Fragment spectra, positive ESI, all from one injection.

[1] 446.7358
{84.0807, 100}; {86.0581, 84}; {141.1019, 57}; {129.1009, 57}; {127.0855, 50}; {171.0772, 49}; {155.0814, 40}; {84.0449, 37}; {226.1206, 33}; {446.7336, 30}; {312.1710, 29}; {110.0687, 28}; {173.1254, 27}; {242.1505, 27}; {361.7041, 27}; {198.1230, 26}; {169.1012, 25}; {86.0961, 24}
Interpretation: Fragments with one fitting formula: 169.1012 C13H13+, 86.0961 C5H12N+, 84.0807 C5H10N+, 84.0449 C4H6NO+. Possible markers: 86.0961 (leucine or isoleucine immonium), 84.0807 (lysine or pipecolate immonium), 84.0449 (glutamate or glutamine fragment). Formula: undetermined. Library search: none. RT = 134 s

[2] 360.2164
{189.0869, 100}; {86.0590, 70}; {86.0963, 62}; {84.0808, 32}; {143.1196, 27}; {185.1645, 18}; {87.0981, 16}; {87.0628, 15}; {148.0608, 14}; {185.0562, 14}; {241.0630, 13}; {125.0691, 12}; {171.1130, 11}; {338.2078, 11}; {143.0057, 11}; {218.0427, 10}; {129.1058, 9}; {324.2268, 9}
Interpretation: Main product ions: 86.0963 C5H12N+, 86.0590 C4H8NO+, 84.0808 C5H10N+. Ion formula probably C21H30NO4+. Some main peaks are unassigned, so the spectrum may be mixed. RT = 91 s

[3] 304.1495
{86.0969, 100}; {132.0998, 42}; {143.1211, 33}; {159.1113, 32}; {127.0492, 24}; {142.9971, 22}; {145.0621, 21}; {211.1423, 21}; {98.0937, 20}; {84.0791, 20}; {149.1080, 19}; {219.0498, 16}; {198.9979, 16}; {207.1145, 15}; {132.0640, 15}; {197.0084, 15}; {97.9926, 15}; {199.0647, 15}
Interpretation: The ion is C12H22N3O6+. A better scan would help confirm this. RT = 106 s

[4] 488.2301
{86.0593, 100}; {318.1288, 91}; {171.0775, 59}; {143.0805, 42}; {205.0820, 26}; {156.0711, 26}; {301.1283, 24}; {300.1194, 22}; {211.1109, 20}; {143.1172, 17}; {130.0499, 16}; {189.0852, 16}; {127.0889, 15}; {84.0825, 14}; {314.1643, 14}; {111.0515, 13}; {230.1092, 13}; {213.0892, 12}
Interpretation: Ion formula probably C24H34N5O4S+. A better scan would help confirm this. RT = 129 s.
Chance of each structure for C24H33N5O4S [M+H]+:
Cc1ncsc1-c1ccc(CNC(=O)C2CC(O)CN2C(=O)C(NC(=O)CN)C(C)(C)C)cc1 (31%)
other (69%)

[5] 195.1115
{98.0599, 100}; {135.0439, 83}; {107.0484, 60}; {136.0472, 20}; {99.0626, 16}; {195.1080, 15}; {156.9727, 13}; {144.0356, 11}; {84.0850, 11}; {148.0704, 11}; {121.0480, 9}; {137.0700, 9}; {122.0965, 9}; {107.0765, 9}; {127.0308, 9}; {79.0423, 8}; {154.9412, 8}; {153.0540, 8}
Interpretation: The ion is C10H15N2O2+. A better scan would help confirm this. RT = 126 s

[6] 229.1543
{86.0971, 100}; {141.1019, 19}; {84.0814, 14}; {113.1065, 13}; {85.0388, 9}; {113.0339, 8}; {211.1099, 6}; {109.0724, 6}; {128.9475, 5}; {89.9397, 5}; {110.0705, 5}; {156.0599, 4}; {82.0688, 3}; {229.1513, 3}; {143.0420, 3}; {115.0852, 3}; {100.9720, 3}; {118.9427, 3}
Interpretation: Likely formula C11H20N2O3 ([M+H]+, ion C11H21N2O3+). RT = 97 s

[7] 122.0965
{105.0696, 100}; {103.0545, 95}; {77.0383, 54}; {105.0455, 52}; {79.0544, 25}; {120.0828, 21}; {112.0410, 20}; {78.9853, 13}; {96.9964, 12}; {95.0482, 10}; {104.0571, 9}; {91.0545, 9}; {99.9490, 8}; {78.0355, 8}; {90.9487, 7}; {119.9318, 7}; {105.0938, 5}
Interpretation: Losses from the precursor: NH3 to 105.0696, C2H7N to 77.0383. Formula candidates: C8H12N+, score 0.63. If right, neutral C8H11N, [M+H]+. If C8H12N+: peaks explained: 105.0696 C8H9+, 91.0545 C7H7+, 79.0544 C6H7+, 77.0383 C6H5+. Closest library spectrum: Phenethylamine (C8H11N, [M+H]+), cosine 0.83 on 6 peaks; too weak to name it. RT = 82 s

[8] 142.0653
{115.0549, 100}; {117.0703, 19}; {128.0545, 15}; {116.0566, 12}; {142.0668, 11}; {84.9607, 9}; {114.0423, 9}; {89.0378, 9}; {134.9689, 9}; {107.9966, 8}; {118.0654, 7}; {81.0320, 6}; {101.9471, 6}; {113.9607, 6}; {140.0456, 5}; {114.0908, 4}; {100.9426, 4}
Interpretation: Losses from the precursor: HCN to 115.0549. The ion is C10H8N+. A better scan would help confirm this. RT = 118 s

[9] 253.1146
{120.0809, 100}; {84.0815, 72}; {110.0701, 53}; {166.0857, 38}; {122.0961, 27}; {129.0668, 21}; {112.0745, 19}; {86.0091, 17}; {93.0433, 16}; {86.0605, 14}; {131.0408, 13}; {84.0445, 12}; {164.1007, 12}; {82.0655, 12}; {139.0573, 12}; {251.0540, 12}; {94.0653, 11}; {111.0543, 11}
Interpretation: Fragments with one fitting formula: 122.0961 C8H12N+, 111.0543 C5H7N2O+, 94.0653 C6H8N+, 86.0605 C4H8NO+, 84.0445 C4H6NO+, 82.0655 C5H8N+. Formula: undetermined. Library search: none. RT = 96 s

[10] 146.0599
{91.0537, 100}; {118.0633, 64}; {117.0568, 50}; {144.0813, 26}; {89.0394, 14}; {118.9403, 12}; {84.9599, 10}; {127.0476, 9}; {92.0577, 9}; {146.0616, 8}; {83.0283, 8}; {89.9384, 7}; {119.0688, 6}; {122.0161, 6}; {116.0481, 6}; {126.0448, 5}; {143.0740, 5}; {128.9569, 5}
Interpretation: The ion is C9H8NO+. Likely class: Indoles and derivatives. A better scan would help confirm this. RT = 123 s

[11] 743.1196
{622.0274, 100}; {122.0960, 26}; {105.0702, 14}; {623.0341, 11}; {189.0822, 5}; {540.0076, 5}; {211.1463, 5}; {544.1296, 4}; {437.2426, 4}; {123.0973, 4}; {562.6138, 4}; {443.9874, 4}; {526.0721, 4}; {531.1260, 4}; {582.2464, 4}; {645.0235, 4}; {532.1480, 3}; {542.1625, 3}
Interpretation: Fragments with one fitting formula: 122.0960 C8H12N+, 105.0702 C8H9+. Formula: undetermined. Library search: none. RT = 84 s

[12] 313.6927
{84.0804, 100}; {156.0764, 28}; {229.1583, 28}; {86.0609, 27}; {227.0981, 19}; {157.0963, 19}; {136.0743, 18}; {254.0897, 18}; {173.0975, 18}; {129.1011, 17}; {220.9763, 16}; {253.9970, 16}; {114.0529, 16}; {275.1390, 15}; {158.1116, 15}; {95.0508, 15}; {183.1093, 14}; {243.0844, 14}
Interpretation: Fragments with one fitting formula: 84.0804 C5H10N+. Possible markers: 84.0804 (lysine or pipecolate immonium). Formula: undetermined. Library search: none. RT = 132 s

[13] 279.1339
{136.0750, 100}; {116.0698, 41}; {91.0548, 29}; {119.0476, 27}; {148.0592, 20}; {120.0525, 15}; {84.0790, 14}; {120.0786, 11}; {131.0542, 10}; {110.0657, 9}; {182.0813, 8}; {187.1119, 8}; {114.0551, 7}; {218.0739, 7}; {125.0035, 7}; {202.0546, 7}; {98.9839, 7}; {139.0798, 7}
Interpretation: Peaks explained: 187.1119 C13H15O+, 182.0813 C9H12NO3+, 136.0750 C8H10NO+, 116.0698 C5H10NO2+, 114.0551 C5H8NO2+, 91.0548 C7H7+. Likely formula C14H18N2O4 ([M+H]+, ion C14H19N2O4+). Likely class: Carboxylic acids and derivatives. RT = 100 s.
Chance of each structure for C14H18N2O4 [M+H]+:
tyrosyl-proline, NC(Cc1ccc(O)cc1)C(=O)N1CCCC1C(=O)O (15%)
other (85%)

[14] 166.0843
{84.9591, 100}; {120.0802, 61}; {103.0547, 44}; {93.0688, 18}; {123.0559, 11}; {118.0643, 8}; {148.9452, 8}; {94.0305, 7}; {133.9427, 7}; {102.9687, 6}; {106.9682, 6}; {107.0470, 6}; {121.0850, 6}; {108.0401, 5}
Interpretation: Fragments with one fitting formula: 120.0802 C8H10N+, 118.0643 C8H8N+, 93.0688 C7H9+. Possible markers: 120.0802 (phenylalanine immonium). Formula: undetermined. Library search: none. RT = 111 s

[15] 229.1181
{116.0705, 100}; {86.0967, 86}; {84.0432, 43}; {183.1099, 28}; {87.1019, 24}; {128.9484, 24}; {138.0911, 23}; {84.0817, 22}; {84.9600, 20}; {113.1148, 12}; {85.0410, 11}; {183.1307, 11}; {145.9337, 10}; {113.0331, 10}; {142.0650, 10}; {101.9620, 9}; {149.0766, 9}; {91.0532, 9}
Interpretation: Peaks explained: 138.0911 C8H12NO+, 116.0705 C5H10NO2+, 86.0967 C5H12N+. Likely formula C10H16N2O4 ([M+H]+, ion C10H17N2O4+). Likely class: Carboxylic acids and derivatives. RT = 117 s

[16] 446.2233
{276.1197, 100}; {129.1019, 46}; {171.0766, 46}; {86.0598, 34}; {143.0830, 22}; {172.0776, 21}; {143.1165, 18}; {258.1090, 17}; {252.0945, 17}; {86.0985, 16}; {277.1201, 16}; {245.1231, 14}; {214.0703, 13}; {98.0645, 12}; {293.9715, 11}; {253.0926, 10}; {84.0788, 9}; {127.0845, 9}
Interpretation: Likely formula C18H31N5O8 ([M+H]+, ion C18H32N5O8+). A better scan would help confirm this. RT = 94 s

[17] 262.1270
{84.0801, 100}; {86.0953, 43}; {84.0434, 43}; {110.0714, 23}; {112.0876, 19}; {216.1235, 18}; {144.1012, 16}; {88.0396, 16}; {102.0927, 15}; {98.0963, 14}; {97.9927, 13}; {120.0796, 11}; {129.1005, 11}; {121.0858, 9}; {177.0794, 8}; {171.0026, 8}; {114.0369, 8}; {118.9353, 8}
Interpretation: Losses from the precursor: C6H8O6 to 86.0953. The ion is C11H20NO6+. A better scan would help confirm this. RT = 87 s

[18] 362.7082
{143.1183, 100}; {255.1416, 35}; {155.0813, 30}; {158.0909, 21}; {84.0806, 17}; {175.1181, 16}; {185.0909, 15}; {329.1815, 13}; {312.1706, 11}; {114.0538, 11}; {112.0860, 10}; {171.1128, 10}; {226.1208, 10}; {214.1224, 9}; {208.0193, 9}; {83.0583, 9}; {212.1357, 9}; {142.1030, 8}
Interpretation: Fragments with one fitting formula: 143.1183 C7H15N2O+, 112.0860 C5H10N3+, 84.0806 C5H10N+. Possible markers: 84.0806 (lysine or pipecolate immonium). Formula: undetermined. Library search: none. RT = 128 s

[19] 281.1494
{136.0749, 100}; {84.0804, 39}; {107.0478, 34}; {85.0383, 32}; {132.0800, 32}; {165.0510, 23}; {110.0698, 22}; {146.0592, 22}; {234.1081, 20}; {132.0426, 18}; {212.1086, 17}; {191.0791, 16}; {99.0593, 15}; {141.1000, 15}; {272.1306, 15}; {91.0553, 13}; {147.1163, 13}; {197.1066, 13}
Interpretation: The ion is C14H21N2O4+. A better scan would help confirm this. RT = 83 s

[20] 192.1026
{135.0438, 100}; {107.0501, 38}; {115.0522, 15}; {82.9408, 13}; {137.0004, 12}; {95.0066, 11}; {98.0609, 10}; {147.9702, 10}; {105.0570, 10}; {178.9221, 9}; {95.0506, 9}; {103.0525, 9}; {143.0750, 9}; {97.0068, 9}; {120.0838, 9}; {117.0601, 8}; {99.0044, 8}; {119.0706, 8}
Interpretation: Fragment formulas: 135.0438 C8H7O2+, 98.0609 C5H8NO+. Ion formula probably C11H14NO2+. RT = 123 s

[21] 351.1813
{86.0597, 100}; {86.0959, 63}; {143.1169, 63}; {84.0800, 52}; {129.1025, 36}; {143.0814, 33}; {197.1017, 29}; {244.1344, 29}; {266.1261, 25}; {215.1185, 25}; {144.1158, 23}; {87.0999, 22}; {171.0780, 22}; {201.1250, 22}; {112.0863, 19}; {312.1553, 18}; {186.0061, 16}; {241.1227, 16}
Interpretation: Ion formula probably C19H28ClN2O2+. A better scan would help confirm this. RT = 94 s

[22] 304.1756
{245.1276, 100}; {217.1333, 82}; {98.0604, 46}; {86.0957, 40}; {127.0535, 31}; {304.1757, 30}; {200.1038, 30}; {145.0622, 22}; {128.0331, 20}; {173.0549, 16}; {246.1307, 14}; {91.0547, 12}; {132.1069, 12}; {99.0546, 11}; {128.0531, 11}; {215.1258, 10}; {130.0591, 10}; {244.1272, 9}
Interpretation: Ion formula probably C15H22N5O2+. A better scan would help confirm this. RT = 112 s.
Chance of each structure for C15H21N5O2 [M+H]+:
N=C(N)NCCCC1NC(=O)C(Cc2ccccc2)NC1=O (16%)
other (84%)

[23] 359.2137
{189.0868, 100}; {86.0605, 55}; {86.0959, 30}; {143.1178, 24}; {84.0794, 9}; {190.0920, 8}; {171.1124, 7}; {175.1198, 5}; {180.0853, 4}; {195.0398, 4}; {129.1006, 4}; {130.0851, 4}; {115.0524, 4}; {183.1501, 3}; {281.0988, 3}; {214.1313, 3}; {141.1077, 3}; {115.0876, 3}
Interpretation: Fragments with one fitting formula: 86.0959 C5H12N+, 86.0605 C4H8NO+. Possible markers: 86.0959 (leucine or isoleucine immonium). Formula candidates: C12H31N4O8+, score 0.09. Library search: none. RT = 89 s

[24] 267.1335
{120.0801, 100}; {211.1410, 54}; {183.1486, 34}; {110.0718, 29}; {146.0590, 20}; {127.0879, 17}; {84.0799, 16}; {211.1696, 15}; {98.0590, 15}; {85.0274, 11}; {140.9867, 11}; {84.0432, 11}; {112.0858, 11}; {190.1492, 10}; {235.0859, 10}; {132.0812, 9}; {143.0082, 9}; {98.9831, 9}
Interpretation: Likely formula C13H18N2O4 ([M+H]+, ion C13H19N2O4+). Likely class: Carboxylic acids and derivatives. A better scan would help confirm this. RT = 116 s

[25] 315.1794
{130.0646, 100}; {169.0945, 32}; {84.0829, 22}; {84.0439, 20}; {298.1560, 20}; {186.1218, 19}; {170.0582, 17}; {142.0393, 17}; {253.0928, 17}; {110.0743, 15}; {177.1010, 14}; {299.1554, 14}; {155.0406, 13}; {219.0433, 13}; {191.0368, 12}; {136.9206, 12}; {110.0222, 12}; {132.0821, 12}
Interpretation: Fragments with one fitting formula: 130.0646 C9H8N+, 84.0439 C4H6NO+. Possible markers: 130.0646 (indole methylene), 84.0439 (glutamate or glutamine fragment). Formula: undetermined. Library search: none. RT = 102 s

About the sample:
Acquired on: maXis
Medium: fecal culture medium with bile salts
Strain: Gardnerella vaginalis JCP8151B
Method: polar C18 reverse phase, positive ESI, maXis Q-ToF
Run type: medium control
Extract: methanol
Time: 72 h anaerobic incubation
Data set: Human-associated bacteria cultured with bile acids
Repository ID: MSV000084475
